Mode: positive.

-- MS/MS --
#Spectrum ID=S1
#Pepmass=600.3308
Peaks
* {79.056, 3}
* {86.099, 35}
* {98.985, 2}
* {104.109, 22}
* {105.113, 2}
* {125.001, 28}
* {184.075, 100}
* {185.079, 7}
* {554.292, 5} [C28H45NO8P+ loss of C2H6O]
* {566.327, 2}
* {582.318, 3}
* {600.330, 4} [precursor]
-> Ion C30H51NO9P+, likely [M+H]+ of C30H50NO9P; structure open. Class: Glycerophospholipids. tR 160 s.

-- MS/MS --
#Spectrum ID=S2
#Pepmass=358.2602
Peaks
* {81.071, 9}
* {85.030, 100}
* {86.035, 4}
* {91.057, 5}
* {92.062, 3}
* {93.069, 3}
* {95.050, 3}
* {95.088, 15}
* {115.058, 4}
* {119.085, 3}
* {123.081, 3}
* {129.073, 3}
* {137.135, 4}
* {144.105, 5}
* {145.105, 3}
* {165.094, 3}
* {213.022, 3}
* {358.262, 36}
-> Ion formula C19H36NO5+; adduct and structure open. A better scan would help confirm this. Much of the strong signal is not assigned to this ion. tR 151 s.

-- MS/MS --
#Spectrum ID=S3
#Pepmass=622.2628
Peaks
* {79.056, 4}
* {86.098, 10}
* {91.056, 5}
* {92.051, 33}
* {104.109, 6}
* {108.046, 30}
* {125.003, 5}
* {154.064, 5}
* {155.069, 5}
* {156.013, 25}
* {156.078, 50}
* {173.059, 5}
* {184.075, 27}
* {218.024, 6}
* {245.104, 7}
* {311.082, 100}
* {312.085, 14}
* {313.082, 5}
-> Fragments with one fitting formula: 86.098 C5H12N+. Ranked ion formulas (unconfirmed): C34H40NO10+ (score 0.11, explains 91%). tR 149 s.

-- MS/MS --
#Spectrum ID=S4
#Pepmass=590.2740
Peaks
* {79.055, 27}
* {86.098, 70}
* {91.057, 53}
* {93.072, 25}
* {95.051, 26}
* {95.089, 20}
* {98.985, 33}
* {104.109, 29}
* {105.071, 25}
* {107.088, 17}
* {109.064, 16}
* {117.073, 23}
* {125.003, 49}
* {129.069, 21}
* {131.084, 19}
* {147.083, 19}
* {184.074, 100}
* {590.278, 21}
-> Fragments with one fitting formula: 95.051 C6H7O+, 86.098 C5H12N+, 79.055 C6H7+. tR 152 s.

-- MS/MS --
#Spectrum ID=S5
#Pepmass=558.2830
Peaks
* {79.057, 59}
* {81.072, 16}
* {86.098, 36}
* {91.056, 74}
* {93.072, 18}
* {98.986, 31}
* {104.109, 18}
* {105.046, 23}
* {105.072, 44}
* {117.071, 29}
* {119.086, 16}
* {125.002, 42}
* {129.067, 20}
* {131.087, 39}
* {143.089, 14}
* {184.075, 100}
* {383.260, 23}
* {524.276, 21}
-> Fragments with one fitting formula: 119.086 C9H11+, 86.098 C5H12N+. tR 161 s.

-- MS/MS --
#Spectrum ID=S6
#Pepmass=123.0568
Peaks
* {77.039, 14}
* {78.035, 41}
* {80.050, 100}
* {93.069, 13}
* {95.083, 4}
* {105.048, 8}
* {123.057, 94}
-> Neutral losses: CH3NO to 78.035. Fragments with one fitting formula: 77.039 C6H5+. tR 161 s.

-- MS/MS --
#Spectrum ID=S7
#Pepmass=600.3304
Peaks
* {86.098, 41}
* {98.987, 4}
* {104.110, 20}
* {105.072, 2}
* {125.001, 34}
* {184.075, 100} [C12H10NO+]
* {185.079, 7}
* {554.289, 5} [C28H45NO8P+ loss of C2H6O]
* {582.318, 2}
* {600.332, 4} [precursor]
-> Ion C30H51NO9P+, likely [M+H]+ of C30H50NO9P; structure open. Class: Glycerophospholipids. tR 161 s.

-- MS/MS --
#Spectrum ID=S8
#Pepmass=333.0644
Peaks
* {79.054, 11} [C6H7+]
* {81.071, 9} [C6H9+]
* {85.030, 18} [C4H5O2+]
* {91.058, 5} [C4H11S+]
* {93.074, 10}
* {95.087, 6} [C7H11+]
* {97.066, 5} [C6H9O+]
* {103.045, 5}
* {105.046, 9}
* {105.070, 9} [C8H9+]
* {107.085, 5}
* {115.055, 8} [C9H7+]
* {119.035, 5}
* {123.084, 6}
* {137.047, 100}
* {149.098, 8}
* {181.076, 6}
* {333.069, 7}
-> [M+Na]+ of C12H14N4O4S, probably Sulfadimethoxine, COc1cc(NS(=O)(=O)c2ccc(N)cc2)nc(OC)n1. Class: Benzene and substituted derivatives. This ion alone may not settle the call. tR 151 s.

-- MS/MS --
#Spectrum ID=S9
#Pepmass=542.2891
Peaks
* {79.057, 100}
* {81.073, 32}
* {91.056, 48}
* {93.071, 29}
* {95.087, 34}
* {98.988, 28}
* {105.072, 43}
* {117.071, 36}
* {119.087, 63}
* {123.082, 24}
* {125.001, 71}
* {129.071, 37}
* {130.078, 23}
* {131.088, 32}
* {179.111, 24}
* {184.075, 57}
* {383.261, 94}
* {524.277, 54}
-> Neutral losses: H2O to 524.277. Fragments with one fitting formula: 129.071 C10H9+, 95.087 C7H11+, 93.071 C7H9+. tR 158 s.

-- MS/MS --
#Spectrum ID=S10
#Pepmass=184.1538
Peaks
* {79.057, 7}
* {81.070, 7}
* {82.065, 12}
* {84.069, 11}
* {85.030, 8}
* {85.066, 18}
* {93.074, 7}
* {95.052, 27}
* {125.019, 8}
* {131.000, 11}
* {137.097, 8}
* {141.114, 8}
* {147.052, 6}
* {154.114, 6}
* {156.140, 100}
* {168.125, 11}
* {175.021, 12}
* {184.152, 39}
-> Not annotated. tR 151 s.

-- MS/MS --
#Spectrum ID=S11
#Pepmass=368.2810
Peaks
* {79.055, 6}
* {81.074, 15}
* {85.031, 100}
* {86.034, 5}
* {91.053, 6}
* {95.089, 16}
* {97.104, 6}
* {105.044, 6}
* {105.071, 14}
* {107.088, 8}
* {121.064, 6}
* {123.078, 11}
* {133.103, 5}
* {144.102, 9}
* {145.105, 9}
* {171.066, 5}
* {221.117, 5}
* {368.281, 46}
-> Ion formula C21H38NO4+; adduct and structure open. A better scan would help confirm this. Much of the strong signal is not assigned to this ion. tR 160 s.

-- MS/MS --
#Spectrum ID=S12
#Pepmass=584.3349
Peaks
* {79.056, 5}
* {86.099, 43}
* {95.086, 3}
* {98.987, 6}
* {104.108, 22} [C5H14NO+]
* {107.089, 2}
* {119.090, 2}
* {123.084, 3}
* {125.002, 45}
* {133.066, 2}
* {143.011, 3}
* {165.094, 3}
* {184.076, 100} [C12H10NO+]
* {185.079, 6}
* {566.324, 12} [C30H49NO7P+ loss of H2O]
* {567.317, 4}
* {582.325, 3}
* {584.335, 4} [precursor]
-> A weak lead: LPC 22:6;O, C30H50NO8P, [M+H]+. tR 158 s.

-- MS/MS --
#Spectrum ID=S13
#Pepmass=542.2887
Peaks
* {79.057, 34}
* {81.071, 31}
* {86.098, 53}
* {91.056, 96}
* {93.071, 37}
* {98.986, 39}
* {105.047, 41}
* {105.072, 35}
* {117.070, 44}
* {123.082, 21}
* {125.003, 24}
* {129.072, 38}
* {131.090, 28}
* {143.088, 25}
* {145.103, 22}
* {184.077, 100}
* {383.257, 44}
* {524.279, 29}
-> Neutral losses: H2O to 524.279. Fragments with one fitting formula: 117.070 C9H9+, 93.071 C7H9+, 86.098 C5H12N+, 81.071 C6H9+. Commonly read as 86.098 (leucine or isoleucine immonium), though other structures fit. tR 161 s.

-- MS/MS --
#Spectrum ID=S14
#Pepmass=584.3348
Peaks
* {86.098, 48}
* {87.101, 3}
* {91.055, 4}
* {98.985, 4}
* {104.109, 29}
* {117.073, 2}
* {123.082, 3}
* {125.001, 44}
* {143.009, 2}
* {184.075, 100} [C12H10NO+]
* {185.078, 5}
* {566.320, 12} [C30H49NO7P+ loss of H2O]
* {567.328, 3}
* {582.322, 4}
* {584.335, 4} [precursor]
-> A weak lead: LPC 22:6;O, C30H50NO8P, [M+H]+. tR 160 s.

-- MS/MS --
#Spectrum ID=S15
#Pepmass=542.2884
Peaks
* {79.056, 56}
* {81.071, 23} [C6H9+]
* {86.098, 61} [C5H12N+]
* {91.055, 100} [C7H7+]
* {92.061, 30}
* {93.072, 89}
* {95.089, 29}
* {97.066, 21} [C6H9O+]
* {105.070, 40} [C8H9+]
* {117.072, 33}
* {119.087, 38} [C9H11+]
* {125.002, 54}
* {129.071, 65} [C10H9+]
* {131.086, 22} [C10H11+]
* {184.076, 87} [C12H10NO+]
* {185.133, 22} [C14H17+]
* {383.263, 30}
* {524.271, 23}
-> A weak lead: PE 22:5, C27H44NO8P, [M+H]+. tR 162 s.

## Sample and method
Species: Mus musculus
MS platform: maXis
This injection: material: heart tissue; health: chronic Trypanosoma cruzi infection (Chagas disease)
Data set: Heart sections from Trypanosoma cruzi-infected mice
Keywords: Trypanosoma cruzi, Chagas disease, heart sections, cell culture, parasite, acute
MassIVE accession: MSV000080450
